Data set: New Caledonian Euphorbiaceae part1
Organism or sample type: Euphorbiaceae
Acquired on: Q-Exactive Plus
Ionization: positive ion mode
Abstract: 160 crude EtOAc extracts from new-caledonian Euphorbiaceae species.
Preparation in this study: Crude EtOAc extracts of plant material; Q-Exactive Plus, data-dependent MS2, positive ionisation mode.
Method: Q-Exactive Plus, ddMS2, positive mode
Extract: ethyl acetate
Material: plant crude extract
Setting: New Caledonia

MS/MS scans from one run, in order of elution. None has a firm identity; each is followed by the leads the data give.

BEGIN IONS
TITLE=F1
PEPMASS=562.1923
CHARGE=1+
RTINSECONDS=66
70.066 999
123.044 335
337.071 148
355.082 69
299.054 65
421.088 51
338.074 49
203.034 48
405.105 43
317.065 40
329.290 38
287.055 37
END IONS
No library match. No confident formula. Fragments with one fitting formula: 123.044 C7H7O2+, 70.066 C4H8N+.

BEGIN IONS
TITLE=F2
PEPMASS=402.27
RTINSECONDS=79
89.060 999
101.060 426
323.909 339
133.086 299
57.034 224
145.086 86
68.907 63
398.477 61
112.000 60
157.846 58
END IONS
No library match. No confident formula. Fragments with one fitting formula: 145.086 C7H13O3+, 101.060 C5H9O2+, 89.060 C4H9O2+.

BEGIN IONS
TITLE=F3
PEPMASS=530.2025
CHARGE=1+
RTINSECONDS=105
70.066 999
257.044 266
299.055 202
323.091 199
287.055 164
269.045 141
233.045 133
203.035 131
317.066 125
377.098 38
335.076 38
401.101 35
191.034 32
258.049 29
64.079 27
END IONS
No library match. No confident formula. Fragments with one fitting formula: 70.066 C4H8N+.

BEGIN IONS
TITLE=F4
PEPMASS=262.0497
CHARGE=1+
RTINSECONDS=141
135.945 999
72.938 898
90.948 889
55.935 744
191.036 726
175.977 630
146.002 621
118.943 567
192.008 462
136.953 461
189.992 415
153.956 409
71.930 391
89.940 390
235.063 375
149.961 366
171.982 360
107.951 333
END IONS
Likely inorganic or metal-containing ion. Confidence 0.80.

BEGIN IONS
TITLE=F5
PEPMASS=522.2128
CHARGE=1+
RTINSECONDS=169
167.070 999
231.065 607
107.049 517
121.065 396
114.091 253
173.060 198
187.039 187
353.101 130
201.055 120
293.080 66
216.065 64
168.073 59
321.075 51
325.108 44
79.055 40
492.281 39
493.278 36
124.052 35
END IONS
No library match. No confident formula. Fragments with one fitting formula: 121.065 C8H9O+, 114.091 C6H12NO+, 107.049 C7H7O+.

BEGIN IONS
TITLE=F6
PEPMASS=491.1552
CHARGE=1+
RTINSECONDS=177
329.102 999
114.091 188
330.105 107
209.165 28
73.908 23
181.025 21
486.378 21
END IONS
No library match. No confident formula. Fragments with one fitting formula: 114.091 C6H12NO+.

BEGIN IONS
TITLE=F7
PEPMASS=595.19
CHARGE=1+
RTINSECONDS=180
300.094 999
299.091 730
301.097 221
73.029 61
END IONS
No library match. No confident formula. Fragments with one fitting formula: 73.029 C3H5O2+.

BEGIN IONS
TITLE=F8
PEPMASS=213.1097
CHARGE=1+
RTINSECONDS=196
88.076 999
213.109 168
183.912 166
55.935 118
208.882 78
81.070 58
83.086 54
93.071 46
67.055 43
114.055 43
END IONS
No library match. No confident formula. Fragments with one fitting formula: 88.076 C4H10NO+.

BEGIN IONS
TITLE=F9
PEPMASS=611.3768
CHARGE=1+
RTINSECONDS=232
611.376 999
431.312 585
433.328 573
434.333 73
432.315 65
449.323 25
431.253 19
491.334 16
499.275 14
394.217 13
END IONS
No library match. No confident formula.

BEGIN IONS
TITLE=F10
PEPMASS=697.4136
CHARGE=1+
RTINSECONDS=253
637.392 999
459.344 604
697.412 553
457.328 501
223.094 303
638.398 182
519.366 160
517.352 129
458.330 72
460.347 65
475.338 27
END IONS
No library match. No confident formula.

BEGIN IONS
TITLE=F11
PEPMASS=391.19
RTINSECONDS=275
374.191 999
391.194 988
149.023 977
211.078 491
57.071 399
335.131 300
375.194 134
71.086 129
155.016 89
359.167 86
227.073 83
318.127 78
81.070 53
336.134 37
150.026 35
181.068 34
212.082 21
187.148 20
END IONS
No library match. No confident formula. Fragments with one fitting formula: 81.070 C6H9+, 71.086 C5H11+.

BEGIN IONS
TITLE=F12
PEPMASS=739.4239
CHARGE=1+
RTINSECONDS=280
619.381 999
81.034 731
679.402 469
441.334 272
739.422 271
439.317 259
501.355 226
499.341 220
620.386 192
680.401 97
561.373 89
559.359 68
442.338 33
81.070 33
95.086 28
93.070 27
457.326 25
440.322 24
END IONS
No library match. No confident formula. Fragments with one fitting formula: 81.034 C5H5O+.

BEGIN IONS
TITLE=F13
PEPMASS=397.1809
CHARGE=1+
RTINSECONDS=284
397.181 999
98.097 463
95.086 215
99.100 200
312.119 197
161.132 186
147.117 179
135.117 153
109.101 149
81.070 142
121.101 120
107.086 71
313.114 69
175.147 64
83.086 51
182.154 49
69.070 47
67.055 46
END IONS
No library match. No confident formula. Fragments with one fitting formula: 161.132 C12H17+, 147.117 C11H15+, 109.101 C8H13+, 107.086 C8H11+, 98.097 C6H12N+, 95.086 C7H11+, 83.086 C6H11+, 81.070 C6H9+, 69.070 C5H9+, 67.055 C5H7+.

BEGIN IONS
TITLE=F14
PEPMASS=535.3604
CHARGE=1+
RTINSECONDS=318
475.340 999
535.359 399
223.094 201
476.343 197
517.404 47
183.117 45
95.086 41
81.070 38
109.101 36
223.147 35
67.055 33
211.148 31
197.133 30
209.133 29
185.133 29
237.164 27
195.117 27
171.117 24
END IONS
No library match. No confident formula.

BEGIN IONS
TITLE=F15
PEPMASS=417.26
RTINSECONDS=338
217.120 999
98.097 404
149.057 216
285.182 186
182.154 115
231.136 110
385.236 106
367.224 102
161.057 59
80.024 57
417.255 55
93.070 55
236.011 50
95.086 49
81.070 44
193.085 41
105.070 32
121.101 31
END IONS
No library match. No confident formula. Fragments with one fitting formula: 98.097 C6H12N+, 93.070 C7H9+, 80.024 C3H2N3+.

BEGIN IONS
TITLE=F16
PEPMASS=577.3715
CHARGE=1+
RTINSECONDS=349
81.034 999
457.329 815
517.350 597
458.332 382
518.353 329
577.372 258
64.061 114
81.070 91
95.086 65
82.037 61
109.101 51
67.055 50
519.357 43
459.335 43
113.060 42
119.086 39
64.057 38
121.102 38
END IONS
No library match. No confident formula. Fragments with one fitting formula: 109.101 C8H13+, 95.086 C7H11+, 81.070 C6H9+, 81.034 C5H5O+.

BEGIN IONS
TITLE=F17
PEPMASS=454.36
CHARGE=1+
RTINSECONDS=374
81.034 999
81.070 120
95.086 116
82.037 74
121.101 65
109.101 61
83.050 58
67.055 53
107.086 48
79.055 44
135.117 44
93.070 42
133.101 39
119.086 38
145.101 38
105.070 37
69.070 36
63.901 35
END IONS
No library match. No confident formula. Fragments with one fitting formula: 109.101 C8H13+, 95.086 C7H11+, 83.050 C5H7O+, 81.070 C6H9+, 81.034 C5H5O+, 67.055 C5H7+.

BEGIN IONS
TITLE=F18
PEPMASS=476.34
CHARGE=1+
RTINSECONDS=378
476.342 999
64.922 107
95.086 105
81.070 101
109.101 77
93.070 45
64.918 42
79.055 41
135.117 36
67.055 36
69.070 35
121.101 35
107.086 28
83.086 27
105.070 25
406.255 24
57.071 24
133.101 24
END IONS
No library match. No confident formula. Fragments with one fitting formula: 109.101 C8H13+, 107.086 C8H11+, 105.070 C8H9+, 95.086 C7H11+, 93.070 C7H9+, 83.086 C6H11+, 81.070 C6H9+, 79.055 C6H7+, 69.070 C5H9+, 67.055 C5H7+.

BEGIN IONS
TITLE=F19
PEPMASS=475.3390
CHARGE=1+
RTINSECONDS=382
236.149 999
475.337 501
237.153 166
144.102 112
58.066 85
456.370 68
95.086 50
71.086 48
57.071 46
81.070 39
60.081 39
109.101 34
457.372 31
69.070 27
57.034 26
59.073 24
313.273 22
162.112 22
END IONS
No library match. No confident formula. Fragments with one fitting formula: 144.102 C7H14NO2+, 95.086 C7H11+, 58.066 C3H8N+.

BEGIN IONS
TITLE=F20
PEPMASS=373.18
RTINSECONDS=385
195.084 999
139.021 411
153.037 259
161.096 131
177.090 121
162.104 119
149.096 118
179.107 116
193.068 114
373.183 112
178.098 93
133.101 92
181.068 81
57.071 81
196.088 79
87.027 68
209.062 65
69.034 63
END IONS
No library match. No confident formula. Fragments with one fitting formula: 149.096 C10H13O+, 69.034 C4H5O+, 57.071 C4H9+.

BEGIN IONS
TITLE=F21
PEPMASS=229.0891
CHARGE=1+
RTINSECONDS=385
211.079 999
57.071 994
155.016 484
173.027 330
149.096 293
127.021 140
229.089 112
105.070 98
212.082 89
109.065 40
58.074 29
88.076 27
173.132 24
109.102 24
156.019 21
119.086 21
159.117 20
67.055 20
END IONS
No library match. No confident formula. Fragments with one fitting formula: 149.096 C10H13O+, 105.070 C8H9+.

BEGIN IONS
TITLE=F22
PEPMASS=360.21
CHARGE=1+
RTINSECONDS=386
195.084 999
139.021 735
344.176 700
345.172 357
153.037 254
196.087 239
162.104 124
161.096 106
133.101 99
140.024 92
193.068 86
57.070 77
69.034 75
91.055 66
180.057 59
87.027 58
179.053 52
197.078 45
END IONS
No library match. No confident formula. Fragments with one fitting formula: 91.055 C7H7+, 69.034 C4H5O+, 57.070 C4H9+.

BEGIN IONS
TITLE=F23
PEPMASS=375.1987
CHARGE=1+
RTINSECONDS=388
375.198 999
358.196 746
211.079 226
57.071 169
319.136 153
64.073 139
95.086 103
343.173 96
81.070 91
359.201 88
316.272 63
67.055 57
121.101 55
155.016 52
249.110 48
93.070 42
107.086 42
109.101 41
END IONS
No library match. No confident formula. Fragments with one fitting formula: 109.101 C8H13+, 107.086 C8H11+, 95.086 C7H11+, 93.070 C7H9+, 81.070 C6H9+, 67.055 C5H7+.

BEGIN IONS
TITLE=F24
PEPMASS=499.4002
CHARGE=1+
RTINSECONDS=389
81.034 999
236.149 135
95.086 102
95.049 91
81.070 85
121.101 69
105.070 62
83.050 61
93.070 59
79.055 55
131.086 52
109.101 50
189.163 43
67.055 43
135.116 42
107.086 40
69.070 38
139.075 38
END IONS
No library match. No confident formula. Fragments with one fitting formula: 131.086 C10H11+, 109.101 C8H13+, 105.070 C8H9+, 95.086 C7H11+, 95.049 C6H7O+, 93.070 C7H9+, 83.050 C5H7O+, 81.070 C6H9+, 81.034 C5H5O+, 79.055 C6H7+.

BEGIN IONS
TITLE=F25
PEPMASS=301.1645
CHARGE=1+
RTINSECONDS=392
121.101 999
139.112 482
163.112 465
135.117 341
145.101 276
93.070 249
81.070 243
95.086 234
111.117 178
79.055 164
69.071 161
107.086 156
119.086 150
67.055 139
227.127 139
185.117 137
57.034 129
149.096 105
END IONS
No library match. No confident formula. Fragments with one fitting formula: 163.112 C11H15O+, 149.096 C10H13O+, 139.112 C9H15O+, 119.086 C9H11+, 111.117 C8H15+, 107.086 C8H11+, 95.086 C7H11+, 93.070 C7H9+, 81.070 C6H9+, 79.055 C6H7+, 69.071 C5H9+, 67.055 C5H7+, 57.034 C3H5O+.
